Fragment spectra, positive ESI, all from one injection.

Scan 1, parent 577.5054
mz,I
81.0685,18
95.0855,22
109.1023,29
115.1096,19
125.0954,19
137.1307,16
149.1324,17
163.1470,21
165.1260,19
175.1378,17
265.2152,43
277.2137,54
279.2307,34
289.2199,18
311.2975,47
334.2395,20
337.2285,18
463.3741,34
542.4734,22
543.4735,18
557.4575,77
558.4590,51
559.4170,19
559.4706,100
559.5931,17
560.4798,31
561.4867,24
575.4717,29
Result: Losses from the precursor: NH3 to 560.4798. Low-mass fragments fit 163.1470 C12H19+, 149.1324 C11H17+, 95.0855 C7H11+. Candidate ion formulas, none certain: C34H65N4O3+ (score 0.23, explains 59%). Observed at 8.5 min.

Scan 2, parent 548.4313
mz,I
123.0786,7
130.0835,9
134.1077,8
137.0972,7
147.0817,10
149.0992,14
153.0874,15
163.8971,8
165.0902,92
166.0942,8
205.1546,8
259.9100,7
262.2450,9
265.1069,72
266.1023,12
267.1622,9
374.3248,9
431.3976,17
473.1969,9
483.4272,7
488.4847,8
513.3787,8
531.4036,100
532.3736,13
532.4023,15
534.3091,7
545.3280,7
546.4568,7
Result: Tentatively vitamin e succinate, Cc1c(C)c2c(c(C)c1OC(=O)CCC(=O)O)CCC(C)(CCCC(C)CCCC(C)CCCC(C)C)O2 or a related isomer (C33H54O5, [M+NH4]+). Estimated probability 0.57. Observed at 9.2 min.
Ranked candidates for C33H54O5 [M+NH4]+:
vitamin e succinate, Cc1c(C)c2c(c(C)c1OC(=O)CCC(=O)O)CCC(C)(CCCC(C)CCCC(C)CCCC(C)C)O2, p=0.57
CC(=O)OCC(=O)Oc1c(C)c(C)c2c(c1C)CCC(C)(CCCC(C)CCCC(C)CCCC(C)C)O2, p=0.13
COC(=O)CC(=O)Oc1c(C)c(C)c2c(c1C)CCC(C)(CCCC(C)CCCC(C)CCCC(C)C)O2, p=0.07
C=CC(O)OC(=O)Oc1c(C)c(C)c2c(c1C)CCC(C)(CCCC(C)CCCC(C)CCCC(C)C)O2, p=0.07
CC(=O)Oc1c(C)c(C)c2c(c1C)CC(OC(C)=O)C(C)(CCCC(C)CCCC(C)CCCC(C)C)O2, p=0.06
not listed, p=0.10
Peak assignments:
531.4036: C33H55O5+
374.3248: C21H44NO4+
266.1023: C13H16NO5+
265.1069: C14H17O5+
165.0902: C10H13O2+

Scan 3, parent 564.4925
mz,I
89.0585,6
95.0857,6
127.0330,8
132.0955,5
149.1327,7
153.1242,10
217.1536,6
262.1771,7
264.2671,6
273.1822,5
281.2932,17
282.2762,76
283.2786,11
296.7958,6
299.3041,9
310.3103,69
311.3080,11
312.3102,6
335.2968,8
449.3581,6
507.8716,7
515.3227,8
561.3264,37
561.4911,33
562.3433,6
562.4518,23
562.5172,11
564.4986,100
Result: Tentative composition C33H67NNaO4+. This ion alone may not settle the call. Much of the strong signal is not assigned to this ion. Observed at 9.4 min.

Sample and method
Sample origin: Homo sapiens
Mass spectrometer: maXis impact HD
Preparation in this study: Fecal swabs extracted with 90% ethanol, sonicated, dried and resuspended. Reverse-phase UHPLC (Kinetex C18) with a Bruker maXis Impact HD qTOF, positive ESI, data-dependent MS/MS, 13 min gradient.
Material: stool (fecal swab)
Extract: 90% ethanol-water
Method: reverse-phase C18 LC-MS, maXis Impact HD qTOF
Study: American Gut Phase 1 - Metabolomics
